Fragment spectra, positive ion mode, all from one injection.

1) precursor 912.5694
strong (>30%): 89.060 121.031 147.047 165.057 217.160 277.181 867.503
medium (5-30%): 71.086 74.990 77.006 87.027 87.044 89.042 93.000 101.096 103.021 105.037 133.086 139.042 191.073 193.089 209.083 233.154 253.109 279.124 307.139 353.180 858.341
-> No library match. Formula: undetermined. Fragments with one fitting formula: 133.086 C6H13O3+, 101.096 C6H13O+, 89.060 C4H9O2+, 87.044 C4H7O2+, 71.086 C5H11+. Eluted at 17.2 min.

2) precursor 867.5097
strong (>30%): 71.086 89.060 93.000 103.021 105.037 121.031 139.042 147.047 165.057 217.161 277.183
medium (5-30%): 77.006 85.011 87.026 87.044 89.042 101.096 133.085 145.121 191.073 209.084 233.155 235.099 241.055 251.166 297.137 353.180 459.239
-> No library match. Formula: undetermined. Fragments with one fitting formula: 133.085 C6H13O3+, 101.096 C6H13O+, 89.060 C4H9O2+, 87.044 C4H7O2+, 71.086 C5H11+. Eluted at 17.3 min.

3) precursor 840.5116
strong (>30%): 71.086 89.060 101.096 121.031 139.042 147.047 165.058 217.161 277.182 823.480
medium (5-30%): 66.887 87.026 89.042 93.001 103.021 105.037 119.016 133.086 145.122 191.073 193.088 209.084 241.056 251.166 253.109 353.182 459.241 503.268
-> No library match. Formula: undetermined. Fragments with one fitting formula: 145.122 C8H17O2+, 133.086 C6H13O3+, 101.096 C6H13O+, 89.060 C4H9O2+, 71.086 C5H11+. Eluted at 17.3 min.

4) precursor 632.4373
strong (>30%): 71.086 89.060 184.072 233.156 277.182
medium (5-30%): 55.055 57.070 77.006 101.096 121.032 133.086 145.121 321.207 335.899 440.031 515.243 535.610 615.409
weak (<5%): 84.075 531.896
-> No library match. Formula: undetermined. Fragments with one fitting formula: 133.086 C6H13O3+, 101.096 C6H13O+, 89.060 C4H9O2+, 71.086 C5H11+. Eluted at 17.6 min.

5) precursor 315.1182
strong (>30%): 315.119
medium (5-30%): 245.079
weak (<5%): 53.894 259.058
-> Ion formula probably C16H20NaO5+. (p = 0.69). Eluted at 17.7 min.
Peaks:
- m/z 315.119 C16H20NaO5+ precursor
- m/z 259.058 C12H12NaO5+ loss of C4H8
- m/z 245.079 C12H14NaO4+ loss of C4H6O

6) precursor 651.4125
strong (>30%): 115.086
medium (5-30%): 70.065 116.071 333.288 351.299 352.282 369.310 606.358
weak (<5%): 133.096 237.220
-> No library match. Formula: undetermined. Fragments with one fitting formula: 116.071 C5H10NO2+, 115.086 C5H11N2O+, 70.065 C4H8N+. Eluted at 17.7 min.

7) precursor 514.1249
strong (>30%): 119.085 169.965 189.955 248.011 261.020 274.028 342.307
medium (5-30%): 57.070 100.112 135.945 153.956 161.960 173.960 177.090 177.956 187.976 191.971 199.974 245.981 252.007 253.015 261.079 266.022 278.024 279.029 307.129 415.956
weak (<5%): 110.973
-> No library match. Candidate ion formulas, none certain: C24H24N3O8S+, score 0.27. Fragments with one fitting formula: 119.085 C9H11+, 100.112 C6H14N+, 57.070 C4H9+. Eluted at 17.7 min.

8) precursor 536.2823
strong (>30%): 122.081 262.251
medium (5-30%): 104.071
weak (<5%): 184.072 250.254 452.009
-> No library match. Formula: undetermined. Fragments with one fitting formula: 122.081 C4H12NO3+, 104.071 C4H10NO2+. Eluted at 17.8 min.

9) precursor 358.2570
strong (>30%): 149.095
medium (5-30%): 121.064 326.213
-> Ion formula probably C19H36NO5+. (p = 0.53). Eluted at 18.1 min.
Peaks:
- m/z 149.095 C10H13O+
- m/z 121.064 C8H9O+

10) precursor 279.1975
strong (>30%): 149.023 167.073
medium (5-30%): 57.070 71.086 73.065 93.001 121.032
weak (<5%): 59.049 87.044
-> Ion formula probably C14H31O3S+. (p = 0.51). Eluted at 18.1 min.
Peaks:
- m/z 167.073 C6H15O3S+ loss of C8H16
- m/z 121.032 C4H9O2S+ loss of C10H22O
- m/z 93.001 C2H5O2S+ loss of C12H26O
- m/z 73.065 C4H9O+
- m/z 71.086 C5H11+
- m/z 59.049 C3H7O+
- m/z 57.070 C4H9+

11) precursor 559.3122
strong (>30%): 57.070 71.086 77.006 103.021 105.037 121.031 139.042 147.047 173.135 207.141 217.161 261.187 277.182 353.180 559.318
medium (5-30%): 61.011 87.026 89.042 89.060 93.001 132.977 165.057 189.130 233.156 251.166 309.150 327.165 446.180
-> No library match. Candidate ion formulas, none certain: C25H51O11S+, score 0.71. Top candidate: [M+H]+ of C25H50O11S. If C25H51O11S+: fragment formulas: 353.180 C15H29O9+, 327.165 C13H27O9+, 277.182 C14H29O3S+, 261.187 C14H29O2S+, 251.166 C12H27O3S+, 233.156 C12H25O2S+, 217.161 C12H25OS+, 207.141 C10H23O2S+, 189.130 C10H21OS+, 173.135 C10H21S+, 165.057 C6H13O3S+, 147.047 C6H11O2S+, 139.042 C4H11O3S+, 132.977 C3HO6+, 121.031 C4H9O2S+, 105.037 C4H9OS+, 103.021 C4H7OS+, 93.001 C2H5O2S+, 89.060 C4H9O2+, 89.042 C4H9S+, 87.026 C4H7S+, 77.006 C2H5OS+, 71.086 C5H11+, 61.011 C2H5S+, 57.070 C4H9+. Eluted at 18.2 min.

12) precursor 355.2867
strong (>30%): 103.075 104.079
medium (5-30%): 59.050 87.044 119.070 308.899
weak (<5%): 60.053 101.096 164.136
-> Ion C17H40NO6+, likely [M+NH4]+ of C17H36O6; structure open. What was isolated is the M+1 isotope of that ion. (p = 0.87). Eluted at 18.3 min.

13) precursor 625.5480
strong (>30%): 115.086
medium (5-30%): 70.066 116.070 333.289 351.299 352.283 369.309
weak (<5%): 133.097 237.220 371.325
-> Tentatively CCCCCCCCCCCCCCCC(=O)OC(CCCCCCCCCCCCC)CC(=O)NC(CCCN)C(=O)O or a related isomer (C37H72N2O5, [M+H]+). (p = 0.52). Eluted at 18.3 min.
Peaks:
- m/z 371.325 C21H43N2O3+
- m/z 369.309 C21H41N2O3+
- m/z 352.283 C21H38NO3+
- m/z 351.299 C21H39N2O2+
- m/z 333.289 C21H37N2O+
- m/z 237.220 C16H29O+
- m/z 116.070 C5H10NO2+
- m/z 115.086 C5H11N2O+
- m/z 70.066 C4H8N+
Candidates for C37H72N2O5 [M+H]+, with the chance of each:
- CCCCCCCCCCCCCCCC(=O)OC(CCCCCCCCCCCCC)CC(=O)NC(CCCN)C(=O)O (0.42)
- CCCCCCCCCCCCCCCC(=O)OC(CCCCCCCC)CCCCCCC(=O)NC(CCCN)C(=O)O (0.04)
- other (0.54)

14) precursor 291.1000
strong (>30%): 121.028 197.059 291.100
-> Ion C19H15O3+, likely [M+H]+ of C19H14O3; structure open. (p = 0.85). Eluted at 18.3 min.
Peaks:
- m/z 291.100 C19H15O3+ precursor
- m/z 197.059 C13H9O2+ loss of C6H6O
- m/z 121.028 C7H5O2+ loss of C12H10O

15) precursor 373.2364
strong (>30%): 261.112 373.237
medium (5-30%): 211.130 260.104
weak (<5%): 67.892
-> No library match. Candidate ion formulas, none certain: C23H33O4+, score 0.12. Eluted at 18.6 min.

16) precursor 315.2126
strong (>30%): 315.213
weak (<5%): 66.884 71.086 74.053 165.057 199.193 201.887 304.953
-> The ion is C15H32NaO5+. Another ion of the same compound would help confirm this. Eluted at 18.6 min.

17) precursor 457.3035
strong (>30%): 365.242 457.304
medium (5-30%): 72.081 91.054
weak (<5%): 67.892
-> Ion formula probably C27H41N2O4+. (p = 0.83). Eluted at 18.6 min.
Peaks:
- m/z 457.304 C27H41N2O4+ precursor
- m/z 365.242 C20H33N2O4+ loss of C7H8
- m/z 91.054 C7H7+
- m/z 72.081 C4H10N+

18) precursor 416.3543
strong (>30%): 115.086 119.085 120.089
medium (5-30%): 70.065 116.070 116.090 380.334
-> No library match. Formula: undetermined. Fragments with one fitting formula: 119.085 C9H11+, 116.070 C5H10NO2+, 115.086 C5H11N2O+, 70.065 C4H8N+. Eluted at 18.6 min.

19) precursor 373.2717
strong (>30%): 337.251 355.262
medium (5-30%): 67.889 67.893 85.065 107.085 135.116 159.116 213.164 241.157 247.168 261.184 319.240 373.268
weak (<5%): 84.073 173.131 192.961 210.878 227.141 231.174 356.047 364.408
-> Likely cholic acid, CC(CCC(=O)O)C1CCC2C3C(O)CC4CC(O)CCC4(C)C3CC(O)C12C or a close isomer (C24H40O5, [M+H-2H2O]+). Class: Steroids and steroid derivatives. (p = 0.77). Eluted at 18.7 min.
Peaks:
- m/z 355.262 C24H35O2+ loss of H2O
- m/z 337.251 C24H33O+ loss of 2 H2O
- m/z 261.184 C17H25O2+ loss of C7H12O
- m/z 231.174 C16H23O+ loss of C8H14O2
- m/z 213.164 C16H21+ loss of C8H16O3
- m/z 159.116 C12H15+
- m/z 135.116 C10H15+
- m/z 107.085 C8H11+
- m/z 85.065 C5H9O+
Candidates, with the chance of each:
- 3a,7k-chenodeoxy-cholic-acid, CC(CCC(=O)O)C1CCC2C3C(=O)CC4CC(O)CCC4(C)C3CCC12C as [M+H-H2O]+ (0.30)
- 12alpha-hydroxy-3-oxo-5beta-cholan-24-oate, CC(CCC(=O)O)C1CCC2C3CCC4CC(=O)CCC4(C)C3CC(O)C12C as [M+H-H2O]+ (0.12)
- cholic acid, CC(CCC(=O)O)C1CCC2C3C(O)CC4CC(O)CCC4(C)C3CC(O)C12C as [M+H-2H2O]+ (0.06)
- 3alpha,11beta,12beta-Trihydroxy-5beta-cholan-24-oic Acid, CC(CCC(=O)O)C1CCC2C3CCC4CC(O)CCC4(C)C3C(O)C(O)C12C as [M+H-2H2O]+ (0.05)
- 3beta-Hydroxy-11-oxo-5beta-cholan-24-oic Acid, CC(CCC(=O)O)C1CCC2C3CCC4CC(O)CCC4(C)C3C(=O)CC12C as [M+H-H2O]+ (0.03)
- other (0.44)

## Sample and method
Sample origin: Polaribacter porphyrae
Instrument: Q Exactive Plus
Preparation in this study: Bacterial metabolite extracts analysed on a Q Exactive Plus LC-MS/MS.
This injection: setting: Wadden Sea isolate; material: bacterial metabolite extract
Title: microbeMASST submission MPI Bremen
